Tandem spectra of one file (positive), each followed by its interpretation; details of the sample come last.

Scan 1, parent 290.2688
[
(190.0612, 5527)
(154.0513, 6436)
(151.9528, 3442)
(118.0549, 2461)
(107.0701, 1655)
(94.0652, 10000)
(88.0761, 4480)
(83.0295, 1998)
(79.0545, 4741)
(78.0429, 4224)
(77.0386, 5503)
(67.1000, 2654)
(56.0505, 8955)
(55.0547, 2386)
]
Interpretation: Ion formula probably C16H36NO3+. RT = 8.7 min

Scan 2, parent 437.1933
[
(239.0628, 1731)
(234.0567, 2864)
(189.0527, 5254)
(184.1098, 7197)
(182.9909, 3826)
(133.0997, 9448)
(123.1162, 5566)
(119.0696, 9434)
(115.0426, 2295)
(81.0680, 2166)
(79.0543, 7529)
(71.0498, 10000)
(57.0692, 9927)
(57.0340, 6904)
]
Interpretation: Ion formula probably C24H30NaO6+. A better scan would help confirm this. (p = 0.80). RT = 8.7 min.
Annotated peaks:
  189.0527 C9H10NaO3+
  182.9909 C5H4NaO6+
  123.1162 C9H15+
  119.0696 C5H11O3+
  79.0543 C6H7+
  71.0498 C4H7O+
  57.0692 C4H9+
  57.0340 C3H5O+

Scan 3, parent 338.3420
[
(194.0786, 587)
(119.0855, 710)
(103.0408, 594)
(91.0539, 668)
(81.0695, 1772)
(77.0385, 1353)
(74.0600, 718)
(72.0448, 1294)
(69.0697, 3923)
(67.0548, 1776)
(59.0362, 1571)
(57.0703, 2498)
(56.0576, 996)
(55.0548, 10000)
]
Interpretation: Ion formula probably C22H44NO+. (p = 0.85). RT = 8.8 min.
Annotated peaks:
  119.0855 C9H11+
  91.0539 C7H7+
  81.0695 C6H9+
  77.0385 C6H5+
  74.0600 C3H8NO+
  72.0448 C3H6NO+
  69.0697 C5H9+
  67.0548 C5H7+
  57.0703 C4H9+
  55.0548 C4H7+

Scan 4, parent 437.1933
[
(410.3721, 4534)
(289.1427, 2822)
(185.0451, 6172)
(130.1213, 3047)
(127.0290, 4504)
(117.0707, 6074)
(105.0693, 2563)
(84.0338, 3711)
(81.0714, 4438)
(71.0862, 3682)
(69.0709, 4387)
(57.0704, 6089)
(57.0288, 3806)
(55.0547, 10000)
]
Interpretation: Ion formula probably C24H30NaO6+. A better scan would help confirm this. (p = 0.79). RT = 8.8 min.
Annotated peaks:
  289.1427 C17H21O4+
  185.0451 C8H9O5+
  117.0707 C9H9+
  105.0693 C8H9+
  71.0862 C5H11+
  57.0704 C4H9+
  55.0547 C4H7+

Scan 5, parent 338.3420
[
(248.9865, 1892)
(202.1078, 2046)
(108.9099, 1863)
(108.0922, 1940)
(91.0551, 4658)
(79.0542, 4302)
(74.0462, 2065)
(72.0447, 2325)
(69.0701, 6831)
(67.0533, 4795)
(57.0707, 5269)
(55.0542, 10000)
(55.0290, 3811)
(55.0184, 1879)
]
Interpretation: Ion formula probably C22H44NO+. (p = 0.81). RT = 8.9 min.
Annotated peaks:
  91.0551 C7H7+
  79.0542 C6H7+
  72.0447 C3H6NO+
  69.0701 C5H9+
  67.0533 C5H7+
  57.0707 C4H9+
  55.0542 C4H7+
  55.0184 C3H3O+

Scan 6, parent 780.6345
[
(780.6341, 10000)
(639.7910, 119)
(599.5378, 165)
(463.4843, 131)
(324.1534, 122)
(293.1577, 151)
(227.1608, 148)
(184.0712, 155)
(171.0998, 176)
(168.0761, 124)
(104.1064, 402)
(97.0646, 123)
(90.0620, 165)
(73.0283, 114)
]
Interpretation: Fragments with one fitting formula: 168.0761 C7H10N3O2+, 104.1064 C5H14NO+, 73.0283 C3H5O2+. Possible markers: 104.1064 (choline). No formula scored well. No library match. RT = 9.0 min

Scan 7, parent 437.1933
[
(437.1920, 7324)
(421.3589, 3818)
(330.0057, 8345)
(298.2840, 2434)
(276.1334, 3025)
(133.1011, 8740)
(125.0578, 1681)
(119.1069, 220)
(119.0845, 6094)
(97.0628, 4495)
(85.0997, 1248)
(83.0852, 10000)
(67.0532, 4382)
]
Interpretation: Ion formula probably C24H30NaO6+. A better scan would help confirm this. (p = 0.69). RT = 9.0 min.
Annotated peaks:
  437.1920 C24H30NaO6+ precursor
  276.1334 C14H21NaO4+•
  133.1011 C10H13+
  125.0578 C5H10NaO2+
  119.0845 C9H11+
  97.0628 C4H10NaO+
  83.0852 C6H11+
  67.0532 C5H7+
Structure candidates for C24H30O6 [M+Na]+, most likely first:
  Eplerenone, COC(=O)C1CC2=CC(=O)CCC2(C)C23OC2CC2(C)C(CCC24CCC(=O)O4)C13: 19%
  not listed: 81%

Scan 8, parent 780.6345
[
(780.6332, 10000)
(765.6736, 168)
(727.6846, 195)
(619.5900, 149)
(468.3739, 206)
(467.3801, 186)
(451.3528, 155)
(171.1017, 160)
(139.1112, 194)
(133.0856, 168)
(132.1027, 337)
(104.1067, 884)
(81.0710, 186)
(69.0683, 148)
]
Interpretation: Ion formula probably C46H86NO8+. RT = 9.0 min

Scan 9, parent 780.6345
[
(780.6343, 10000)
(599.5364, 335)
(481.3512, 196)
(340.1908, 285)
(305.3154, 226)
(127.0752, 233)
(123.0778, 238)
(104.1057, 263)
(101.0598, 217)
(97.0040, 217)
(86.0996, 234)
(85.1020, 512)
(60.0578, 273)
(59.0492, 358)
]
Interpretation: Ion formula probably C46H86NO8+. A better scan would help confirm this. (p = 0.79). RT = 9.1 min.
Annotated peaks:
  780.6343 C46H86NO8+ precursor
  599.5364 C40H71O3+
  481.3512 C28H49O6+
  340.1908 C21H26NO3+
  127.0752 C7H11O2+
  101.0598 C5H9O2+
  85.1020 C6H13+
  59.0492 C3H7O+

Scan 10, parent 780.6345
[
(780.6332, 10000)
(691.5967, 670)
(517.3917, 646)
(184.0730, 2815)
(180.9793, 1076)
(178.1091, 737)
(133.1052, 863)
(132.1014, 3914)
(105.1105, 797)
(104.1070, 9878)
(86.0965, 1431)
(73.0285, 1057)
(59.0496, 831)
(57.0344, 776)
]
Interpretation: Ion formula probably C46H86NO8+. RT = 9.1 min.
Annotated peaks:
  780.6332 C46H86NO8+ precursor
  184.0730 C9H12O4+•
  132.1014 C6H14NO2+
  104.1070 C5H14NO+
  86.0965 C5H12N+
  73.0285 C3H5O2+
  59.0496 C3H7O+
  57.0344 C3H5O+

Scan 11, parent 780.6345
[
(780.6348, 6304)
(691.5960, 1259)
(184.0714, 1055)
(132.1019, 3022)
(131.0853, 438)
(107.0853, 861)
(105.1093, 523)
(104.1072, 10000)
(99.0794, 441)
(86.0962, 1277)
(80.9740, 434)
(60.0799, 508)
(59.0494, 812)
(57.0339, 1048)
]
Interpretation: C46H86NO8+; most likely C46H85NO8 as [M+H]+. No structure assigned. (p = 0.71). RT = 9.1 min.
Annotated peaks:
  780.6348 C46H86NO8+ precursor
  132.1019 C6H14NO2+
  131.0853 C10H11+
  107.0853 C8H11+
  104.1072 C5H14NO+
  99.0794 C6H11O+
  86.0962 C5H12N+
  60.0799 C3H10N+
  59.0494 C3H7O+
  57.0339 C3H5O+

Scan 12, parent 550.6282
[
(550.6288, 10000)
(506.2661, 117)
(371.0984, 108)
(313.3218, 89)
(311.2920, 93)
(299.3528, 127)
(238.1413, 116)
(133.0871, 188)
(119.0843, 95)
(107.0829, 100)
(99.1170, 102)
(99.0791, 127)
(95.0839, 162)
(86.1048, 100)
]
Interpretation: Ion formula probably C38H80N+. RT = 9.1 min

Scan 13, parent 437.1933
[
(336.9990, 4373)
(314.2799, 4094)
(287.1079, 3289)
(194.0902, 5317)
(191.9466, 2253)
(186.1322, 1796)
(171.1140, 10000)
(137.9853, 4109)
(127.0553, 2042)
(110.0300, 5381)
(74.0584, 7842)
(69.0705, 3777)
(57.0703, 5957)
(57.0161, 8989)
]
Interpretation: Ion formula probably C24H30NaO6+. A better scan would help confirm this. RT = 9.1 min

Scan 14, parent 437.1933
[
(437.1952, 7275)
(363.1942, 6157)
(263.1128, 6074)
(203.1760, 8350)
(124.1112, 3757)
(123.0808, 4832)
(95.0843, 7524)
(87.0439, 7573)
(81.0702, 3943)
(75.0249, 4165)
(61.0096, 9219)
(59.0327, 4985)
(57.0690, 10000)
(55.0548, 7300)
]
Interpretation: Ion formula probably C24H30NaO6+. A better scan would help confirm this. (p = 0.82). RT = 9.1 min.
Annotated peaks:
  437.1952 C24H30NaO6+ precursor
  123.0808 C8H11O+
  87.0439 C4H7O2+
  81.0702 C6H9+
  57.0690 C4H9+
  55.0548 C4H7+

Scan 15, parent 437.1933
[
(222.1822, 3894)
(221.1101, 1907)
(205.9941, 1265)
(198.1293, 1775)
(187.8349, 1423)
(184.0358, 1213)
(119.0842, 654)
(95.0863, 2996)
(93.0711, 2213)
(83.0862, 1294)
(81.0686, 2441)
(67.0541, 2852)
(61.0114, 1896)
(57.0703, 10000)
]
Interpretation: Ion formula probably C24H30NaO6+. A better scan would help confirm this. (p = 0.82). RT = 9.1 min.
Annotated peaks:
  184.0358 C8H8O5+•
  95.0863 C7H11+
  83.0862 C6H11+
  67.0541 C5H7+
  57.0703 C4H9+

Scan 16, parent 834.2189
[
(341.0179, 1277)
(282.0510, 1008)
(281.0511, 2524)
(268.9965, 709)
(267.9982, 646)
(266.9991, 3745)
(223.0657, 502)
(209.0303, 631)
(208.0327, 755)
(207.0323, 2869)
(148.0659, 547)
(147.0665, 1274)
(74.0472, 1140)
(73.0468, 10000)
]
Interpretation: Reads as siloxane background ion. (p = 0.95). RT = 9.3 min

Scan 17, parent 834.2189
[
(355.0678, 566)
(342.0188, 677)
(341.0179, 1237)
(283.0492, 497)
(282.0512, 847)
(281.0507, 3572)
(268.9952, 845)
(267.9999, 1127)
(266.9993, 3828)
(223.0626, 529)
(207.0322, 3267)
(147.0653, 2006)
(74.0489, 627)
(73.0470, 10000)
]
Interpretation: Reads as siloxane background ion. (p = 0.95). RT = 9.3 min

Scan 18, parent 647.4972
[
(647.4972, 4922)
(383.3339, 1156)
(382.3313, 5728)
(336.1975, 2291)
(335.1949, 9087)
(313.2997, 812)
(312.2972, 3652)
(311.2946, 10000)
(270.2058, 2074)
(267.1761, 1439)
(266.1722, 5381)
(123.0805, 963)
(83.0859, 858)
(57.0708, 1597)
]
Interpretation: C36H68N2NaO6+; most likely C36H68N2O6 as [M+Na]+. No structure assigned. (p = 0.76). RT = 9.3 min.
Annotated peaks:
  647.4972 C36H68N2NaO6+ precursor
  382.3313 C23H44NO3+
  311.2946 C20H39O2+
  270.2058 C15H28NO3+
  266.1722 C13H25NNaO3+
  123.0805 C8H11O+
  83.0859 C6H11+
  57.0708 C4H9+

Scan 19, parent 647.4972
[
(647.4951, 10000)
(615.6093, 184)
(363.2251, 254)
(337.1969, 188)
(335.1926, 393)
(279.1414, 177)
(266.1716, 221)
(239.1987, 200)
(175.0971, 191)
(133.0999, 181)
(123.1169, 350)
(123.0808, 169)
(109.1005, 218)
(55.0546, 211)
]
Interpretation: C36H68N2NaO6+; most likely C36H68N2O6 as [M+Na]+. No structure assigned. A better scan would help confirm this. (p = 0.73). RT = 9.4 min.
Annotated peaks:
  647.4951 C36H68N2NaO6+ precursor
  363.2251 C18H32N2NaO4+
  337.1969 C17H30NaO5+
  335.1926 C16H28N2NaO4+
  266.1716 C13H25NNaO3+
  239.1987 C13H28NaO2+
  175.0971 C8H15O4+
  123.1169 C9H15+
  123.0808 C8H11O+
  109.1005 C8H13+
  55.0546 C4H7+

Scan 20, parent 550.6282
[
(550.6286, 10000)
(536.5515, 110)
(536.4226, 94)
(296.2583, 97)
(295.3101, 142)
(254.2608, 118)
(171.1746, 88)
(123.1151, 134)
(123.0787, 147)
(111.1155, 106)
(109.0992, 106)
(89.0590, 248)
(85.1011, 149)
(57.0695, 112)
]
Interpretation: Ion formula probably C38H80N+. RT = 9.4 min

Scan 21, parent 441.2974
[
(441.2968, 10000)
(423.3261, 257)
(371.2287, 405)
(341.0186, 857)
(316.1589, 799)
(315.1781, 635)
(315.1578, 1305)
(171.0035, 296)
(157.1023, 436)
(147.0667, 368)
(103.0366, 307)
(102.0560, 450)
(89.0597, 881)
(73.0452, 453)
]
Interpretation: [M+Na]+ of C26H42O4; a weak lead is Diisononyl phthalate, CC(C)CCCCCCOC(=O)c1ccccc1C(=O)OCCCCCCC(C)C or something close to it. RT = 9.5 min

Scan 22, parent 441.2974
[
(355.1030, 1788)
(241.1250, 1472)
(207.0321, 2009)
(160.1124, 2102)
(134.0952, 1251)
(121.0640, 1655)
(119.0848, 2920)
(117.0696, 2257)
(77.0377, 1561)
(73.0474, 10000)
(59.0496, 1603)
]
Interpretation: Ion formula probably C26H42NaO4+. A better scan would help confirm this. Some main peaks are unassigned, so the spectrum may be mixed. RT = 9.5 min

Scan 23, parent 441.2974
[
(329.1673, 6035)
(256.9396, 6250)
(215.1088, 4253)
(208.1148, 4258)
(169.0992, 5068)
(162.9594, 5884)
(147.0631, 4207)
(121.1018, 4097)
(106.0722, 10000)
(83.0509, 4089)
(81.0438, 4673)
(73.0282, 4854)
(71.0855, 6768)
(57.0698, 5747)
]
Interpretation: Ion formula probably C26H42NaO4+. A better scan would help confirm this. Some main peaks are unassigned, so the spectrum may be mixed. RT = 9.5 min

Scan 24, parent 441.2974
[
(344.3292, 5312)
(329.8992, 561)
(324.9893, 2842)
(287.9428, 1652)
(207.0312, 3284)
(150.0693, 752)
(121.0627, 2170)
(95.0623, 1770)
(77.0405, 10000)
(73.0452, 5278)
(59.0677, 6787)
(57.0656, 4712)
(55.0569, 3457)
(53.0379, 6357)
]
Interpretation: Ion formula probably C26H42NaO4+. A better scan would help confirm this. Some main peaks are unassigned, so the spectrum may be mixed. RT = 9.5 min

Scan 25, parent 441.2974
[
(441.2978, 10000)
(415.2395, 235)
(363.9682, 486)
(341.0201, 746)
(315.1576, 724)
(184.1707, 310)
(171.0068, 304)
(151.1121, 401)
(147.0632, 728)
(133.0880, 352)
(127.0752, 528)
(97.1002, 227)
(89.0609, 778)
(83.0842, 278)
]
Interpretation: Ion formula probably C26H42NaO4+. A better scan would help confirm this. RT = 9.6 min

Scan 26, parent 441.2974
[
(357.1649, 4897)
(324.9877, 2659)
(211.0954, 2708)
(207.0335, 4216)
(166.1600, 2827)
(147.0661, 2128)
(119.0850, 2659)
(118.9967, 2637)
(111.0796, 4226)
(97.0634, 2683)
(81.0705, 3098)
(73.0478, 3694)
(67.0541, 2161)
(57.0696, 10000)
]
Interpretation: [M+Na]+ of C26H42O4; a weak lead is Diisononyl phthalate, CC(C)CCCCCCOC(=O)c1ccccc1C(=O)OCCCCCCC(C)C or something close to it. Likely class: Benzene and substituted derivatives. A better scan would help confirm this. (p = 0.57). RT = 9.6 min.
Annotated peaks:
  211.0954 C11H15O4+
  147.0661 C6H11O4+
  119.0850 C9H11+
  111.0796 C7H11O+
  81.0705 C6H9+
  67.0541 C5H7+
  57.0696 C4H9+
Structure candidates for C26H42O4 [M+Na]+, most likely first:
  Diisononyl phthalate, CC(C)CCCCCCOC(=O)c1ccccc1C(=O)OCCCCCCC(C)C: 28%
  Bis(3,5,5-trimethylhexyl) phthalate, CC(CCOC(=O)c1ccccc1C(=O)OCCC(C)CC(C)(C)C)CC(C)(C)C: 3%
  not listed: 69%

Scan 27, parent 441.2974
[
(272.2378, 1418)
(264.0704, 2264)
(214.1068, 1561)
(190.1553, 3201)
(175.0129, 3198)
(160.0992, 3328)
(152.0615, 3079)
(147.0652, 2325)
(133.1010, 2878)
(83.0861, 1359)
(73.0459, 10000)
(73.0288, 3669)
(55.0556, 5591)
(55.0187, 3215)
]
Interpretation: Ion formula probably C26H42NaO4+. A better scan would help confirm this. RT = 9.6 min

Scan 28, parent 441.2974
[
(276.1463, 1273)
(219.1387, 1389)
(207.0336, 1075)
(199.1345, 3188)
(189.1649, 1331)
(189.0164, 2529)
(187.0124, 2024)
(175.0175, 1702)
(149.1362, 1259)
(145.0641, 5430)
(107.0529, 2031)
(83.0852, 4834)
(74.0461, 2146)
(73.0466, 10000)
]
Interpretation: Ion formula probably C26H42NaO4+. A better scan would help confirm this. RT = 9.6 min

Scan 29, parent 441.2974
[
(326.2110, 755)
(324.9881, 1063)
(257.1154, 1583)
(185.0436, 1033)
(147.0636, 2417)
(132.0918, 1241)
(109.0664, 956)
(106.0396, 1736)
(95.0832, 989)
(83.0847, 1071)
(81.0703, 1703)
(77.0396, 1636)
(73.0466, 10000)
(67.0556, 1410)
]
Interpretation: Ion formula probably C26H42NaO4+. A better scan would help confirm this. Some main peaks are unassigned, so the spectrum may be mixed. RT = 9.6 min

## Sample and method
Instrument: 6545 Q-TOF LC/MS
Method: Agilent 6545 Q-TOF LC/MS
Run type: blank
Title: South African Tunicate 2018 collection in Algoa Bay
